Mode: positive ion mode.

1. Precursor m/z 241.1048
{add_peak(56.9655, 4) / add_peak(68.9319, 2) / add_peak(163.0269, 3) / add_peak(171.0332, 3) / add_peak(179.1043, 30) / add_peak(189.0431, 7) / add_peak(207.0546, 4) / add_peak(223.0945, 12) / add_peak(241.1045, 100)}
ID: Ion C10H18NaO5+, likely [M+Na]+ of C10H18O5; structure open. (p = 0.73). Retention 2.5 min.
Assigned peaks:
  179.1043 = C9H16NaO2+
  223.0945 = C10H16NaO4+
  241.1045 = C10H18NaO5+ (precursor)
Ranked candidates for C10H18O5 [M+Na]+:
  Hydroxysebacic acid, O=C(O)CCCCCCC(O)CC(=O)O: 0.21
  other: 0.79

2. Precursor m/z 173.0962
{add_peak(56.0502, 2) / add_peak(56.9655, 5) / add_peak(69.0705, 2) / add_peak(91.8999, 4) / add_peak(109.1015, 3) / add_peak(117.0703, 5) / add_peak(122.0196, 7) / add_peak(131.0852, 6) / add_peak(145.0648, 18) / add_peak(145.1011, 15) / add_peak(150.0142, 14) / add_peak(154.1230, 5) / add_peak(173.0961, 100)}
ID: Tentative composition C12H13O+. (p = 0.76). Retention 2.6 min.
Assigned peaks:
  69.0705 = C5H9+
  117.0703 = C9H9+
  131.0852 = C10H11+
  145.0648 = C10H9O+
  145.1011 = C11H13+
  173.0961 = C12H13O+ (precursor)

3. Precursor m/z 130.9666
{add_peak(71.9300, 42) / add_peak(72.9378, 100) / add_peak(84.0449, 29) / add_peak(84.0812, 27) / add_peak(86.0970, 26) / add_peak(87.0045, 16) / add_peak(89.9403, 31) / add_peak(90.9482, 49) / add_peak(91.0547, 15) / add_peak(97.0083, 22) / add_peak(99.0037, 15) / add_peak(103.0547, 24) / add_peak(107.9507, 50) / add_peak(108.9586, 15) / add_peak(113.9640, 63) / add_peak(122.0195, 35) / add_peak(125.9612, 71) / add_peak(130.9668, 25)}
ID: Likely inorganic or metal-containing ion. (p = 0.80). Retention 2.5 min.

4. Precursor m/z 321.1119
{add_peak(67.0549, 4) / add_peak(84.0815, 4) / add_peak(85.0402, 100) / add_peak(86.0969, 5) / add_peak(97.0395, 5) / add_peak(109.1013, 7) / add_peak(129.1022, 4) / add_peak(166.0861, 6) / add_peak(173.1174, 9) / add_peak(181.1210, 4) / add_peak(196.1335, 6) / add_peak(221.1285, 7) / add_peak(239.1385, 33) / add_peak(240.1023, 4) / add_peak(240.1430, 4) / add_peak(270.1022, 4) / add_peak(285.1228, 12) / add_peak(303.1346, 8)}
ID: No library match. No confident formula. By mass alone: 173.1174 C9H17O3+, 109.1013 C8H13+, 85.0402 C3H5N2O+. Retention 2.3 min.

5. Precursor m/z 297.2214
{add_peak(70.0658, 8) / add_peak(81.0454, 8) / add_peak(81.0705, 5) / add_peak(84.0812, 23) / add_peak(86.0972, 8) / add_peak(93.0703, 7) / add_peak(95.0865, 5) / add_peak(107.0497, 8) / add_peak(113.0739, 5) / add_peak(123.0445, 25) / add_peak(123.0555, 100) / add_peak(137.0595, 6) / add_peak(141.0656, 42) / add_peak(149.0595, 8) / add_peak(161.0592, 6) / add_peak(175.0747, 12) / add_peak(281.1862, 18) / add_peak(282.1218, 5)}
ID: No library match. No confident formula. By mass alone: 107.0497 C7H7O+, 93.0703 C7H9+, 84.0812 C5H10N+, 70.0658 C4H8N+. Retention 2.5 min.

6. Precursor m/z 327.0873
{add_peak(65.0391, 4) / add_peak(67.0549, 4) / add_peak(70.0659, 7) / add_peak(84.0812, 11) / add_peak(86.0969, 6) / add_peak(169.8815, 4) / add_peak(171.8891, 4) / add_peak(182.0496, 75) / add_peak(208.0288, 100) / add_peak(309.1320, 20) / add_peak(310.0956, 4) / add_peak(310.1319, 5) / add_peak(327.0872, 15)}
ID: [M+H]+ of C11H14N6O4S; best candidate, uncertain: CSc1nc(NC(=O)NC(C(=O)O)C(C)O)c2[nH]cnc2n1. (p = 0.55). Retention 2.4 min.
Assigned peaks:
  70.0659 = C4H8N+
  84.0812 = C5H10N+
  86.0969 = C5H12N+
  182.0496 = C6H8N5S+
  208.0288 = C7H6N5OS+
  327.0872 = C11H15N6O4S+ (precursor)
Ranked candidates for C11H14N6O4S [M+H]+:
  CSc1nc(NC(=O)NC(C(=O)O)C(C)O)c2[nH]cnc2n1: 0.55
  other: 0.45

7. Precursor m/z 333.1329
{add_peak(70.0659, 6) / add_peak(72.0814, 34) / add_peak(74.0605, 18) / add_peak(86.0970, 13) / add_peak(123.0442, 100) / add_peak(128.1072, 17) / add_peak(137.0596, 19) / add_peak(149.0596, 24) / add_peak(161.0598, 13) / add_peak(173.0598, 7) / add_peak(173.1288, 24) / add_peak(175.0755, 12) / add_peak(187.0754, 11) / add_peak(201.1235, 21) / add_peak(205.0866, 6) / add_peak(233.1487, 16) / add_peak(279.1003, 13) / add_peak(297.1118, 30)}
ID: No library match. No confident formula. Mass differences fit 2 H2O to 297.1118, C6H10O4 to 187.0754. By mass alone: 173.1288 C8H17N2O2+, 128.1072 C7H14NO+, 123.0442 C7H7O2+, 86.0970 C5H12N+, 74.0605 C3H8NO+. Retention 2.4 min.

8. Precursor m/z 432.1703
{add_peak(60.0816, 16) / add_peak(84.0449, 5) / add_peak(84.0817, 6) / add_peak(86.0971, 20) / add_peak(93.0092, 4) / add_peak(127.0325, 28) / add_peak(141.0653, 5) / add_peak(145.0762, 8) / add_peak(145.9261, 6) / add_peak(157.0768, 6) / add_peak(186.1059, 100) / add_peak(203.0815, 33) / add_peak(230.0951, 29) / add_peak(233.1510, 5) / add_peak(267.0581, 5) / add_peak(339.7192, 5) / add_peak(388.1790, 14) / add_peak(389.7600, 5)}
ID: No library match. No confident formula. By mass alone: 157.0768 C10H9N2+, 145.0762 C9H9N2+. Retention 2.5 min.

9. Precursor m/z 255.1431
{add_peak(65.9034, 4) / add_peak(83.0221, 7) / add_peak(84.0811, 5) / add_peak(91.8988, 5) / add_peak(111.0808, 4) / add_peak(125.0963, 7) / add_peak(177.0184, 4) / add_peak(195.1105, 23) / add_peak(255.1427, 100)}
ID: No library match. No confident formula. By mass alone: 125.0963 C8H13O+, 111.0808 C7H11O+, 84.0811 C5H10N+. Retention 2.4 min.

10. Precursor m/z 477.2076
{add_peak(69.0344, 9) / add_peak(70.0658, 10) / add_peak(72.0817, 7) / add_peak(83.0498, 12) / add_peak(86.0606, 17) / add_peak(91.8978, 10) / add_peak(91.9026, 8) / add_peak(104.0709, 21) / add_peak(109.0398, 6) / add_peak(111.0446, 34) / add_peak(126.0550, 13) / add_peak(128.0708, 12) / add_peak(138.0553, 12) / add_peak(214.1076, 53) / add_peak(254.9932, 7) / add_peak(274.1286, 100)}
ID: Tentative composition C20H33N2O11+. This ion alone may not settle the call. (p = 0.64). Retention 2.4 min.
Assigned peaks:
  69.0344 = C4H5O+
  70.0658 = C4H8N+
  72.0817 = C4H10N+
  83.0498 = C5H7O+
  86.0606 = C4H8NO+
  104.0709 = C4H10NO2+
  109.0398 = C5H5N2O+
  111.0446 = C6H7O2+
  126.0550 = C6H8NO2+
  128.0708 = C6H10NO2+
  138.0553 = C7H8NO2+
  214.1076 = C10H16NO4+
  274.1286 = C12H20NO6+

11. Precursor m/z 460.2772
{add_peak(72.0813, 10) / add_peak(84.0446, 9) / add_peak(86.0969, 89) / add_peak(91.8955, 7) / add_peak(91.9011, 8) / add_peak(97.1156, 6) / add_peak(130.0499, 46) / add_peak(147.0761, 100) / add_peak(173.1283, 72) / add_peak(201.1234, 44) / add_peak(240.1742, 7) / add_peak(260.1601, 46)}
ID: Ion C20H38N5O7+, likely [M+H]+ of C20H37N5O7; structure open. (p = 0.84). Retention 2.4 min.
Assigned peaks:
  72.0813 = C4H10N+
  84.0446 = C4H6NO+
  86.0969 = C5H12N+
  130.0499 = C5H8NO3+
  147.0761 = C5H11N2O3+
  173.1283 = C8H17N2O2+
  201.1234 = C9H17N2O3+
  240.1742 = C17H22N+
  260.1601 = C11H22N3O4+

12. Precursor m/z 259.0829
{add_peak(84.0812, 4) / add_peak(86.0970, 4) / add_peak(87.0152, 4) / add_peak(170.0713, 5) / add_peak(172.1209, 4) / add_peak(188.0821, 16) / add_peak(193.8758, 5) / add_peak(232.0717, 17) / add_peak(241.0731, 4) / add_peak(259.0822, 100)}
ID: Ion C12H11N4O3+, likely [M+H]+ of C12H10N4O3; structure open. Likely class: Pteridines and derivatives. This scan alone may not settle the call. (p = 0.91). Retention 2.3 min.
Assigned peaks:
  170.0713 = C10H8N3+
  188.0821 = C10H10N3O+
  232.0717 = C11H10N3O3+
  241.0731 = C12H9N4O2+
  259.0822 = C12H11N4O3+ (precursor)
Ranked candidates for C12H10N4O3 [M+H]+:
  8-methoxy-7-methyl-1H-benzo[g]pteridine-2,4-dione, COc1cc2nc3[nH]c(=O)[nH]c(=O)c3nc2cc1C: 0.09
  11-hydroxylumichrome, Cc1cc2nc3[nH]c(=O)[nH]c(=O)c3nc2cc1CO: 0.06
  other: 0.85

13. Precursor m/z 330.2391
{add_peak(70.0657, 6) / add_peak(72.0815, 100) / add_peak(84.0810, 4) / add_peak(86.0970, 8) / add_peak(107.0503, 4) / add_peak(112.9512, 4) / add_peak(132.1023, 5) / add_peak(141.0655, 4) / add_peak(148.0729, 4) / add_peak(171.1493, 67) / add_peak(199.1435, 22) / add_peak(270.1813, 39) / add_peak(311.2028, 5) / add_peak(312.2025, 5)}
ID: Ion C16H32N3O4+, likely [M+H]+ of C16H31N3O4; structure open. (p = 0.96). Retention 2.5 min.
Assigned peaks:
  70.0657 = C4H8N+
  72.0815 = C4H10N+
  84.0810 = C5H10N+
  86.0970 = C5H12N+
  132.1023 = C6H14NO2+
  171.1493 = C9H19N2O+
  199.1435 = C10H19N2O2+
  270.1813 = C13H24N3O3+
Ranked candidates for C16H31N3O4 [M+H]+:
  Val-Val-Leu, CC(C)CC(NC(=O)C(NC(=O)C(N)C(C)C)C(C)C)C(=O)O: 0.29
  Val-Val-Ile, CCC(C)C(NC(=O)C(NC(=O)C(N)C(C)C)C(C)C)C(=O)O: 0.18
  other: 0.53

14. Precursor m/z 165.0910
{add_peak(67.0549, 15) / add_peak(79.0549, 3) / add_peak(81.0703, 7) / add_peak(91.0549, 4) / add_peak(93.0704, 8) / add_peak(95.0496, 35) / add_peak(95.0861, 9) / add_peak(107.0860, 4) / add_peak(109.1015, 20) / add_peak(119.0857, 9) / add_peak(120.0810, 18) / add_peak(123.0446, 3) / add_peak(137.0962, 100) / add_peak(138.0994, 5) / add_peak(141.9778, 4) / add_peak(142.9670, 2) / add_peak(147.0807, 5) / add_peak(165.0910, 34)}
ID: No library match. Candidate ion formulas, none certain: C10H13O2+ (score 0.93, explains 69%). Under C10H13O2+: fragment formulas: 147.0807 C10H11O+, 137.0962 C9H13O+, 119.0857 C9H11+, 109.1015 C8H13+, 107.0860 C8H11+, 95.0861 C7H11+, 95.0496 C6H7O+, 93.0704 C7H9+, 91.0549 C7H7+, 81.0703 C6H9+, 67.0549 C5H7+. Mass differences fit CO to 137.0962. Retention 2.5 min.

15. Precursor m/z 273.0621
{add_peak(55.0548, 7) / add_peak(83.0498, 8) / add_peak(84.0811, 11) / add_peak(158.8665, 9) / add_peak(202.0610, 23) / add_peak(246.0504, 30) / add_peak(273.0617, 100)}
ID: Tentative composition C12H9N4O4+. This scan alone may not settle the call. (p = 0.75). Retention 2.3 min.
Assigned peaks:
  202.0610 = C10H8N3O2+
  246.0504 = C11H8N3O4+
  273.0617 = C12H9N4O4+ (precursor)
Ranked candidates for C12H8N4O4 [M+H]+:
  10-methyl-2,4-dioxobenzo[g]pteridine-7-carboxylic acid, Cn1c2nc(=O)[nH]c(=O)c-2nc2cc(C(=O)O)ccc21: 0.07
  8-methyl-2,4-dioxo-1H-benzo[g]pteridine-7-carboxylic acid, Cc1cc2nc3[nH]c(=O)[nH]c(=O)c3nc2cc1C(=O)O: 0.04
  7-methyl-2,4-dioxo-1H-benzo[g]pteridine-8-carboxylic acid, Cc1cc2nc3c(=O)[nH]c(=O)[nH]c3nc2cc1C(=O)O: 0.03
  other: 0.86

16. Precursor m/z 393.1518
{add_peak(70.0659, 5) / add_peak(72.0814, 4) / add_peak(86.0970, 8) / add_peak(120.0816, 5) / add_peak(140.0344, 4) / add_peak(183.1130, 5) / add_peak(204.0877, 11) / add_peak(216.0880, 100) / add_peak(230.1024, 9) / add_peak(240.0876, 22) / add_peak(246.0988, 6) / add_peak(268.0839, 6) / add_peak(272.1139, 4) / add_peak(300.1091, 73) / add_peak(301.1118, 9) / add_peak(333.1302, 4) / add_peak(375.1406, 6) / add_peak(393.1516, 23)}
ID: [M+H]+ of C16H20N6O6; best candidate, uncertain: COC(=O)NC(C(=O)OC)C(O)Cc1c(C)nc2n(C)c3nc[nH]c3c(=O)n12. (p = 0.65). Retention 2.4 min.
Assigned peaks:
  70.0659 = C4H8N+
  72.0814 = C4H10N+
  86.0970 = C5H12N+
  120.0816 = C8H10N+
  183.1130 = C9H15N2O2+
  216.0880 = C10H10N5O+
  230.1024 = C10H16NO5+
  246.0988 = C11H12N5O2+
  268.0839 = C13H10N5O2+
  300.1091 = C14H14N5O3+
  375.1406 = C16H19N6O5+
  393.1516 = C16H21N6O6+ (precursor)
Ranked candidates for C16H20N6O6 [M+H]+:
  COC(=O)NC(C(=O)OC)C(O)Cc1c(C)nc2n(C)c3nc[nH]c3c(=O)n12: 0.65
  COC(=O)NC(CC(O)c1c(C)nc2n(C)c3nc[nH]c3c(=O)n12)C(=O)OC (in silico): 0.03
  other: 0.32

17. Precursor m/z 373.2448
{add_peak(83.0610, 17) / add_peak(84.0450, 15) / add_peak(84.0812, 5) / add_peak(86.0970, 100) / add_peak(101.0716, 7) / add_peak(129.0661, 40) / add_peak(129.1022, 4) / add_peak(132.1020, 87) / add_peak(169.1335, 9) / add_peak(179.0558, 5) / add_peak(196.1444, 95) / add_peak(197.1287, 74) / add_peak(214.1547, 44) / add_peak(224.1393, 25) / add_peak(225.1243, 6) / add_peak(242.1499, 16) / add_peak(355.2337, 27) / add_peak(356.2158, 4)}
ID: [M+H]+ of C17H32N4O5; a weak lead is Gln-Leu-Ile, CCC(C)C(NC(=O)C(CC(C)C)NC(=O)C(N)CCC(N)=O)C(=O)O or something close to it. (p = 0.52). Retention 2.5 min.
Assigned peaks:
  83.0610 = C4H7N2+
  84.0450 = C4H6NO+
  84.0812 = C5H10N+
  86.0970 = C5H12N+
  101.0716 = C4H9N2O+
  129.0661 = C5H9N2O2+
  129.1022 = C6H13N2O+
  132.1020 = C6H14NO2+
  169.1335 = C9H17N2O+
  179.0558 = C7H7N4O2+
  196.1444 = C10H18N3O+
  197.1287 = C10H17N2O2+
  214.1547 = C10H20N3O2+
  224.1393 = C11H18N3O2+
  225.1243 = C11H17N2O3+
  242.1499 = C11H20N3O3+
  355.2337 = C17H31N4O4+
Ranked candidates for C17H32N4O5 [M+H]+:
  Gln-Ile-Leu, CCC(C)C(NC(=O)C(N)CCC(N)=O)C(=O)NC(CC(C)C)C(=O)O: 0.08
  Gln-Leu-Ile, CCC(C)C(NC(=O)C(CC(C)C)NC(=O)C(N)CCC(N)=O)C(=O)O: 0.05
  Gln-Leu-Leu, CC(C)CC(NC(=O)C(CC(C)C)NC(=O)C(N)CCC(N)=O)C(=O)O: 0.05
  other: 0.82

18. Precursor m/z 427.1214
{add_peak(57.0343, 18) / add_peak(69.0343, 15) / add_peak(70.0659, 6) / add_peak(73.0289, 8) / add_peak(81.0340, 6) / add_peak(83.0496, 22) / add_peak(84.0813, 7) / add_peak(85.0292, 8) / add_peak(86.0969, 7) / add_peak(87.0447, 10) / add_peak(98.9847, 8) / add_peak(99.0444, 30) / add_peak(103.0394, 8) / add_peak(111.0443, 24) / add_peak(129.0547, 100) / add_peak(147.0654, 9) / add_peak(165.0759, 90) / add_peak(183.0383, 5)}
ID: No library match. No confident formula. By mass alone: 165.0759 C6H13O5+, 147.0654 C6H11O4+, 129.0547 C6H9O3+, 111.0443 C6H7O2+, 103.0394 C4H7O3+, 99.0444 C5H7O2+, 87.0447 C4H7O2+, 86.0969 C5H12N+, 84.0813 C5H10N+, 83.0496 C5H7O+, 81.0340 C5H5O+, 73.0289 C3H5O2+. Retention 2.6 min.

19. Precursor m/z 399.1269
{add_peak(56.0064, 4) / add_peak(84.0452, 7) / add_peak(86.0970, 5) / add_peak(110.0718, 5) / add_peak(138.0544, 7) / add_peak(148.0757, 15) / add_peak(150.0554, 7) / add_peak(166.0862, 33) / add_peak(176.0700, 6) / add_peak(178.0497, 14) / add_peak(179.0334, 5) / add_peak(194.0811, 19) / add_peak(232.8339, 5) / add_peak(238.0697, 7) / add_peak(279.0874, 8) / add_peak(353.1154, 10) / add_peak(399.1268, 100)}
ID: Likely Riboflavin, Cc1cc2nc3c(=O)[nH]c(=O)nc-3n(CC(O)C(O)C(O)CO)c2cc1C (C17H20N4O6, [M+Na]+). This scan alone may not settle the call. (p = 0.80). Retention 2.5 min.
Assigned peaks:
  84.0452 = C4H6NO+
  86.0970 = C5H12N+
  110.0718 = C5H8N3+
  138.0544 = C7H8NO2+
  148.0757 = C9H10NO+
  150.0554 = C8H8NO2+
  166.0862 = C9H12NO2+
  176.0700 = C10H10NO2+
  178.0497 = C9H8NO3+
  194.0811 = C10H12NO3+
  238.0697 = C9H13NNaO5+
  399.1268 = C17H20N4NaO6+ (precursor)
Ranked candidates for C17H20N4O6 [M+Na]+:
  Riboflavin, Cc1cc2nc3c(=O)[nH]c(=O)nc-3n(CC(O)C(O)C(O)CO)c2cc1C: 0.80
  other: 0.20

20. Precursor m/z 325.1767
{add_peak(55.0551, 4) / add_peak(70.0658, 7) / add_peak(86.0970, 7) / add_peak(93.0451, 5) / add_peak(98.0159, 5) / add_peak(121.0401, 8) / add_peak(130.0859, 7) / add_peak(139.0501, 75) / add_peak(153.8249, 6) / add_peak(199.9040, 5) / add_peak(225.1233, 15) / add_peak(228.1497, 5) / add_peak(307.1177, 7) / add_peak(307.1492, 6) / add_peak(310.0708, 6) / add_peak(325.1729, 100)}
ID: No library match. No confident formula. By mass alone: 139.0501 C6H7N2O2+, 130.0859 C6H12NO2+, 93.0451 C5H5N2+, 86.0970 C5H12N+. Retention 2.5 min.

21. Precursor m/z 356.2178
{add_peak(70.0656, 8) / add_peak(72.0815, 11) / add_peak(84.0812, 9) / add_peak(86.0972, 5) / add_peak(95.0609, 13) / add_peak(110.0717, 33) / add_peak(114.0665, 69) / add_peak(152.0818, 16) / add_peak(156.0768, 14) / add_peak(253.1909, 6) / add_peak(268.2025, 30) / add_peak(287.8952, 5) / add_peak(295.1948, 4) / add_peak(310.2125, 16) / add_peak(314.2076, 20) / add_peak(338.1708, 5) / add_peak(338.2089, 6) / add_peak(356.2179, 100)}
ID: Likely N(alpha)-acetyl-N(tele)-(1,4-dihydroxynonan-3-yl)-histidine, CCCCCC(O)C(CCO)n1cnc(CC(NC(C)=O)C(=O)O)c1 (C17H29N3O5, [M+H]+). Likely class: Carboxylic acids and derivatives. (p = 0.74). Retention 2.3 min.
Assigned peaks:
  70.0656 = C4H8N+
  72.0815 = C4H10N+
  84.0812 = C5H10N+
  86.0972 = C5H12N+
  95.0609 = C5H7N2+
  110.0717 = C5H8N3+ histidine immonium
  114.0665 = C4H8N3O+
  152.0818 = C7H10N3O+
  156.0768 = C6H10N3O2+
  253.1909 = C14H25N2O2+
  268.2025 = C14H26N3O2+
  310.2125 = C16H28N3O3+
  314.2076 = C15H28N3O4+
  338.2089 = C17H28N3O4+
  356.2179 = C17H30N3O5+ (precursor)
Ranked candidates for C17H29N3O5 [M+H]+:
  N(alpha)-acetyl-N(tele)-(1,4-dihydroxynonan-3-yl)-histidine, CCCCCC(O)C(CCO)n1cnc(CC(NC(C)=O)C(=O)O)c1: 0.74
  other: 0.26

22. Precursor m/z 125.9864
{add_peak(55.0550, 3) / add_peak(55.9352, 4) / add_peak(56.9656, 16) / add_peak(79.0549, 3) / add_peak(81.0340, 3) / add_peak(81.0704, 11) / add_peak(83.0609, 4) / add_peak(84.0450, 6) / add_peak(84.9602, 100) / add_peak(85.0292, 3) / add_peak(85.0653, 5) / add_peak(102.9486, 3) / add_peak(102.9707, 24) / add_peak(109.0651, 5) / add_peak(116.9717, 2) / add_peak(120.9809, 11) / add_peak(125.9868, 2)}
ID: Likely calcium adduct ion: CaC3H4NO2+. (p = 0.65). Retention 2.2 min.

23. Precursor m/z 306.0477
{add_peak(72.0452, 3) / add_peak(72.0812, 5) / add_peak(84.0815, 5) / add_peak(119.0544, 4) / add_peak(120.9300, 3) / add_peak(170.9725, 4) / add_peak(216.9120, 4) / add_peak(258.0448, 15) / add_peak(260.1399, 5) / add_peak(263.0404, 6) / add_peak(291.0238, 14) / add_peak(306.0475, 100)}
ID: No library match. No confident formula. Mass differences fit CH4S to 258.0448. By mass alone: 72.0812 C4H10N+. Retention 2.3 min.

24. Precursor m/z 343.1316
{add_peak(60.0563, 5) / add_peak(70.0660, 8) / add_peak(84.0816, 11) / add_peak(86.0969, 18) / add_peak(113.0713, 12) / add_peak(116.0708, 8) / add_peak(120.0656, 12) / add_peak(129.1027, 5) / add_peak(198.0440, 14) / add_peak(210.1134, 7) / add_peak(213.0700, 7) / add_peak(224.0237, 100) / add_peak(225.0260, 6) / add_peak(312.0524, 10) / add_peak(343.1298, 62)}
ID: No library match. No confident formula. By mass alone: 129.1027 C6H13N2O+, 120.0656 C4H10NO3+, 116.0708 C5H10NO2+, 113.0713 C5H9N2O+, 86.0969 C5H12N+. Retention 2.5 min.

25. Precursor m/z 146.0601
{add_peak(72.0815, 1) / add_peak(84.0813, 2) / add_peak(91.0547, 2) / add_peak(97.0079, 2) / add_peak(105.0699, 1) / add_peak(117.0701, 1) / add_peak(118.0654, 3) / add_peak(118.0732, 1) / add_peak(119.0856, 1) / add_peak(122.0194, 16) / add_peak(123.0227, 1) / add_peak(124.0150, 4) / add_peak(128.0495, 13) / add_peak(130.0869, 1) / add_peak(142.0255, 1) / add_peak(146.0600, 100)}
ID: Ion formula C9H8NO+; adduct and structure open. Retention 2.3 min.

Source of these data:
Source: Rattus norvegicus
Instrument: Q Exactive
Preparation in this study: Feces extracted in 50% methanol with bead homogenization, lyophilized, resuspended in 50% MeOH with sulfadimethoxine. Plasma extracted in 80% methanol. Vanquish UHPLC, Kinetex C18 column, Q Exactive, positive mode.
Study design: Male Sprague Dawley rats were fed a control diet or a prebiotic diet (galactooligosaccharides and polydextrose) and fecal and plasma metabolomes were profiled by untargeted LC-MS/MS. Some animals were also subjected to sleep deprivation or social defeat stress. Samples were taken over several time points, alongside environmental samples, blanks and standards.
Material: feces
Strain: Sprague Dawley
Method: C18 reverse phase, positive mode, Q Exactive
Time: time point 2
Latitude and longitude as deposited: 42.06 N, 87.67 W
Treatment: prebiotic diet (GOS and polydextrose)
Extract: methanol-water methanol-water (1:1)
Study: ONR Primary - Stool and Plasma
Keywords: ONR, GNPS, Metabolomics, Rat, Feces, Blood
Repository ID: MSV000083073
